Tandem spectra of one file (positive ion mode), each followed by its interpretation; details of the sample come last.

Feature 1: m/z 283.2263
243.1354 | 100
89.0599 | 72
95.0859 | 41 C7H11+ (loss of C10H20O3)
81.0703 | 40 C6H9+
133.0861 | 35
57.0704 | 27 C4H9+
121.1014 | 26 C9H13+ (loss of C8H18O3)
135.1172 | 24 C10H15+ (loss of C7H16O3)
83.0859 | 24 C6H11+
109.1015 | 23 C8H13+ (loss of C9H18O3)
73.0288 | 23 C3H5O2+
123.1170 | 13 C9H15+ (loss of C8H16O3)
69.0704 | 13 C5H9+
71.0860 | 13 C5H11+
67.0545 | 13 C5H7+
107.0855 | 12 C8H11+ (loss of C9H20O3)
79.0543 | 11 C6H7+
265.2155 | 10 C17H29O2+ (loss of H2O)
85.1011 | 10 C6H13+ (loss of C11H18O3)
141.1275 | 10 C9H17O+ (loss of C8H14O2)
251.2018 | 9 C16H27O2+ (loss of CH4O)
239.1478 | 9
Call: Composition C17H31O3+; not identified further. It comes off at 4.3 min.
Candidates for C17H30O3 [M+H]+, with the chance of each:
- CC(=O)OC(C)(C)C1CCC2(C)CCCC(C)(O)C2C1 14%
- C=CC(C)(CCC1C(C)(C)CCCC1(C)O)OC(C)=O 9%
- CC(=O)OC1(C)CCCC2(C)CCC(C(C)(C)O)CC21 3%
- none of these 74%

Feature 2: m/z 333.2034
333.2042 | 100 precursor
291.1930 | 58 C16H28NaO3+ (loss of C2H2O)
91.0544 | 21 C7H7+
292.1966 | 17
95.0858 | 10 C7H11+
58.0658 | 10
81.0704 | 9 C6H9+
240.2693 | 8
69.0705 | 5 C5H9+
109.1014 | 4 C8H13+
107.0858 | 4 C8H11+
67.0549 | 4 C5H7+
93.0701 | 4 C7H9+
315.2327 | 4
149.1333 | 3 C11H17+ (loss of C7H13NaO4)
79.0546 | 3 C6H7+
121.1016 | 3 C9H13+
123.1169 | 3 C9H15+
315.2667 | 3
105.0704 | 3 C8H9+
85.0650 | 3 C5H9O+
149.0594 | 2 C9H9O2+ (loss of C9H21NaO2)
Call: Ion formula probably C18H30NaO4+. It comes off at 4.3 min.

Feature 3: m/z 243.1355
243.1362 | 100 precursor
57.0704 | 10 C4H9+ (loss of C10H11NaO2)
71.0859 | 4 C5H11+ (loss of C9H9NaO2)
95.0854 | 4 C7H11+ (loss of C7H9NaO2)
85.1012 | 3 C6H13+ (loss of C8H7NaO2)
81.0704 | 3 C6H9+ (loss of C8H11NaO2)
83.0858 | 3 C6H11+ (loss of C8H9NaO2)
54.9152 | 2
50.9712 | 2
Call: [M+Na]+ of C14H20O2; best candidate, uncertain: 2,6-Di-tert-butyl-1,4-benzoquinone, CC(C)(C)C1=CC(=O)C=C(C(C)(C)C)C1=O. Another ion of the same compound would help confirm this. It comes off at 4.3 min.

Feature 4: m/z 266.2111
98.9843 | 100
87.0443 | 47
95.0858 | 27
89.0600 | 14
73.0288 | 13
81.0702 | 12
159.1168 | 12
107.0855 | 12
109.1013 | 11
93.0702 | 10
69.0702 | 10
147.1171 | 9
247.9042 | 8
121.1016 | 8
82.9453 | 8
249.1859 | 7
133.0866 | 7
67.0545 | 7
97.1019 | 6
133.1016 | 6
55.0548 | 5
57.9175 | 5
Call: Small ions: 147.1171 C11H15+, 133.1016 C10H13+, 121.1016 C9H13+, 109.1013 C8H13+, 107.0855 C8H11+, 97.1019 C7H13+, 95.0858 C7H11+, 93.0702 C7H9+, 89.0600 C4H9O2+, 87.0443 C4H7O2+, 81.0702 C6H9+, 73.0288 C3H5O2+, 69.0702 C5H9+, 67.0545 C5H7+, 55.0548 C4H7+. Formula: undetermined. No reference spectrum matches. It comes off at 4.3 min.

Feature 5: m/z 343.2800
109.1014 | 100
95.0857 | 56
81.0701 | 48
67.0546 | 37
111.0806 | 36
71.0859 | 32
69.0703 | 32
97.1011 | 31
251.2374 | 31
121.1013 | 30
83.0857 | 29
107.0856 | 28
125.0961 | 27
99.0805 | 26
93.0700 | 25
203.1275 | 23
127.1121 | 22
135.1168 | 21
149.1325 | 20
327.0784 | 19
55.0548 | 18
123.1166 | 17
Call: Small ions: 135.1168 C10H15+, 127.1121 C8H15O+, 125.0961 C8H13O+, 123.1166 C9H15+, 121.1013 C9H13+, 111.0806 C7H11O+, 109.1014 C8H13+, 107.0856 C8H11+, 99.0805 C6H11O+, 97.1011 C7H13+, 95.0857 C7H11+, 93.0700 C7H9+, 83.0857 C6H11+, 81.0701 C6H9+, 71.0859 C5H11+, 69.0703 C5H9+, 67.0546 C5H7+, 55.0548 C4H7+. Formula: undetermined. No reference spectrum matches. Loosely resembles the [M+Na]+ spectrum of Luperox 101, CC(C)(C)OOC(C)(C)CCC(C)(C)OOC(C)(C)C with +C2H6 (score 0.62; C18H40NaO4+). It comes off at 4.3 min.

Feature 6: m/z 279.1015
223.0757 | 100 C15H11O2+ (loss of C3H4O)
251.0703 | 62 C16H11O3+ (loss of C2H4)
167.0858 | 51 C13H11+ (loss of C5H4O3)
195.0808 | 44 C14H11O+ (loss of C4H4O2)
81.0701 | 29 C6H9+ (loss of C12H6O3)
95.0857 | 28
67.0547 | 16 C5H7+
109.1013 | 16
233.0593 | 15 C16H9O2+ (loss of C2H6O)
121.1009 | 13
149.0235 | 12 C8H5O3+ (loss of C10H10)
93.0700 | 10 C7H9+ (loss of C11H6O3)
179.0855 | 10 C14H11+ (loss of C4H4O3)
135.1172 | 9
107.0856 | 8
69.0703 | 8
224.0792 | 7
177.0698 | 7 C14H9+ (loss of C4H6O3)
123.1172 | 4
261.2216 | 4
133.1016 | 4
131.0865 | 3
Call: C18H15O3+; most likely C18H14O3 as [M+H]+. No structure assigned. It comes off at 4.4 min.
Candidates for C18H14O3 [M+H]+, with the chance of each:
- 2-ethoxy-3-phenylnaphthalene-1,4-dione, CCOC1=C(c2ccccc2)C(=O)c2ccccc2C1=O 35%
- 2-ethoxy-6-phenylnaphthalene-1,4-dione, CCOC1=CC(=O)c2cc(-c3ccccc3)ccc2C1=O 5%
- none of these 60%

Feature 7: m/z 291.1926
291.1940 | 100 precursor
89.0598 | 17
69.0704 | 6 C5H9+
109.1010 | 5 C8H13+ (loss of C8H15NaO3)
85.1016 | 5 C6H13+
95.0862 | 5 C7H11+ (loss of C9H17NaO3)
71.0859 | 3 C5H11+
121.1016 | 3 C9H13+ (loss of C7H15NaO3)
151.0969 | 3
81.0701 | 3 C6H9+
57.0704 | 3 C4H9+
83.0858 | 3 C6H11+
119.0856 | 2 C9H11+ (loss of C7H17NaO3)
133.1017 | 2 C10H13+ (loss of C6H15NaO3)
93.0698 | 2 C7H9+ (loss of C9H19NaO3)
67.0549 | 2 C5H7+
69.0339 | 2 C4H5O+
55.0548 | 2 C4H7+
189.1285 | 2 C13H17O+ (loss of C3H11NaO2)
175.0582 | 2
161.1328 | 2 C12H17+ (loss of C4H11NaO3)
79.0546 | 2 C6H7+
Call: Ion formula probably C16H28NaO3+. Another ion of the same compound would help confirm this. It comes off at 4.4 min.

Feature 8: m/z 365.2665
365.2681 | 100 precursor
95.0855 | 6 C7H11+
81.0698 | 4 C6H9+
109.1013 | 2 C8H13+
127.0373 | 2 C4H8NaO3+
347.2600 | 2
69.0702 | 2 C5H9+
107.0857 | 1 C8H11+
119.0853 | 1 C9H11+
159.1161 | 1 C12H15+
145.1024 | 1
151.1126 | 1 C10H15O+
121.1017 | 1 C9H13+
93.0701 | 1 C7H9+
79.0544 | 1 C6H7+
52.9771 | 1
Call: Ion formula probably C20H38NaO4+. It comes off at 4.3 min.

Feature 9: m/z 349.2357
349.2358 | 100 precursor
121.1015 | 14 C9H13+
95.0857 | 14 C7H11+
333.2783 | 12
81.0701 | 12 C6H9+
93.0701 | 9 C7H9+
109.1014 | 8 C8H13+
107.0856 | 8 C8H11+
135.1171 | 7 C10H15+
71.0859 | 7 C5H11+
331.2626 | 7
67.0546 | 7 C5H7+
163.1486 | 6 C12H19+ (loss of C7H15NaO4)
149.1329 | 6 C11H17+
235.2063 | 6 C16H27O+ (loss of C3H7NaO3)
99.0804 | 5 C6H11O+
313.1745 | 5
226.1813 | 5
105.0702 | 3 C8H9+
79.0545 | 3 C6H7+
83.0856 | 3 C6H11+
123.1173 | 3 C9H15+
Call: C19H34NaO4+; most likely C19H34O4 as [M+Na]+. No structure assigned. It comes off at 4.3 min.

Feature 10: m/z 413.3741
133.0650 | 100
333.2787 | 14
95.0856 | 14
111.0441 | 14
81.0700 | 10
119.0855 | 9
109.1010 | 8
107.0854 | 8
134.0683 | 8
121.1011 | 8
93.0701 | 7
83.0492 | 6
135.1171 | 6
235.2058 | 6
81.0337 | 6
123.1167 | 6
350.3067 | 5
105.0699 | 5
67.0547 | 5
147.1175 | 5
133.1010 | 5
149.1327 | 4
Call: Tentative formulas, best first: C24H49N2O3+ (90% of fragment height). The first would be C24H48N2O3 as [M+H]+. Under C24H49N2O3+: peaks explained: 350.3067 C22H40NO2+, 149.1327 C11H17+, 147.1175 C11H15+, 135.1171 C10H15+, 133.1010 C10H13+, 133.0650 C9H9O+, 123.1167 C9H15+, 121.1011 C9H13+, 119.0855 C9H11+, 111.0441 C6H7O2+, 109.1010 C8H13+, 107.0854 C8H11+, 105.0699 C8H9+, 95.0856 C7H11+, 93.0701 C7H9+, 83.0492 C5H7O+, 81.0700 C6H9+, 81.0337 C5H5O+, 67.0547 C5H7+. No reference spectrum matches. It comes off at 4.3 min.

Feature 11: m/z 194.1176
194.1177 | 100 precursor
135.0442 | 54 C8H7O2+ (loss of C3H9N)
58.0656 | 15 C3H8N+ (loss of C8H8O2)
107.0488 | 3 C7H7O+ (loss of C4H9NO)
89.0597 | 2
136.0477 | 2
Call: C11H16NO2+; most likely C11H16NO2 as [M]+. No structure assigned. It comes off at 4.3 min.
Candidates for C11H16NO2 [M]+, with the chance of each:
- (4-carboxyphenyl)methyl-trimethylazanium, C[N+](C)(C)Cc1ccc(C(=O)O)cc1 57%
- (3-carboxyphenyl)methyl-trimethylazanium, C[N+](C)(C)Cc1cccc(C(=O)O)c1 6%
- none of these 37%

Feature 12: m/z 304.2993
304.2996 | 100 precursor
91.0544 | 56 C7H7+
212.2378 | 28 C14H30N+ (loss of C7H8)
58.0657 | 21 C3H8N+
213.2410 | 3
81.0701 | 2 C6H9+
109.1010 | 2 C8H13+ (loss of C13H25N)
Call: [M]+ of C21H38N; a weak lead is Benzododecinium, CCCCCCCCCCCC[N+](C)(C)Cc1ccccc1 or something close to it. Class: Benzene and substituted derivatives. It comes off at 4.3 min.
Candidates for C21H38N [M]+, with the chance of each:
- Benzododecinium, CCCCCCCCCCCC[N+](C)(C)Cc1ccccc1 70%
- none of these 30%

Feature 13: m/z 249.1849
249.1850 | 100 precursor
193.1225 | 67 C12H17O2+ from *c1cc(C(C)=O)cc(C(C)(C)C)c1O
57.0704 | 16 C4H9+ from *C(C)(C)C
137.0600 | 9 C8H9O2+ (loss of C8H16)
162.0430 | 6
194.1260 | 3
124.0869 | 2
Call: [M+H]+ of C16H24O2, probably 3',5'-Bis(tert-butyl)-4'-hydroxyacetophenone, CC(=O)c1cc(C(C)(C)C)c(O)c(C(C)(C)C)c1. It comes off at 4.4 min.
Candidates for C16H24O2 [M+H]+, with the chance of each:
- 3',5'-Bis(tert-butyl)-4'-hydroxyacetophenone, CC(=O)c1cc(C(C)(C)C)c(O)c(C(C)(C)C)c1 76%
- 1-(3,5-ditert-butyl-2-hydroxyphenyl)ethanone, CC(=O)c1cc(C(C)(C)C)cc(C(C)(C)C)c1O 3%
- 7-tert-butyl-2,2,8-trimethyl-3,4-dihydrochromen-6-ol, Cc1c2c(cc(O)c1C(C)(C)C)CCC(C)(C)O2 3%
- none of these 18%

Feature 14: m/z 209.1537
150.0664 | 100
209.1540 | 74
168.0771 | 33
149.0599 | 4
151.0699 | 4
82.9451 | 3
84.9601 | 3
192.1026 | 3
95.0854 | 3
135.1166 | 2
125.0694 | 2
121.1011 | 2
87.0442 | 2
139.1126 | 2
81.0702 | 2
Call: Composition C13H21O2+; not identified further. This scan alone may not settle the call. It comes off at 4.4 min.

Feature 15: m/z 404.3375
107.0856 | 100 C8H11+
121.1014 | 96 C9H13+
163.1485 | 91 C12H19+
151.0969 | 65 C6H15O4+
109.1014 | 61 C8H13+
219.2111 | 55 C16H27+ (loss of C6H19NO5)
135.1172 | 47 C10H15+
69.0703 | 38 C5H9+
89.0599 | 35
95.0859 | 32 C7H11+
123.1170 | 29 C9H15+
149.1330 | 27 C11H17+
83.0858 | 27 C6H11+
81.0702 | 26 C6H9+
93.0701 | 19 C7H9+
57.0705 | 17 C4H9+
133.0863 | 15
97.1015 | 14 C7H13+
177.1644 | 13 C13H21+
111.1168 | 10 C8H15+
55.0549 | 7 C4H7+
137.1326 | 6 C10H17+
Call: C22H46NO5+; most likely C22H42O5 as [M+NH4]+. No structure assigned. It comes off at 4.3 min.

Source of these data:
Source given for the study: environmental samples
Instrument: Q Exactive
Preparation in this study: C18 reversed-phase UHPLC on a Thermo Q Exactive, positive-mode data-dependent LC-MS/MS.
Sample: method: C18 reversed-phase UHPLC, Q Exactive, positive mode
Dataset: EMP 500 Metabolomics
Repository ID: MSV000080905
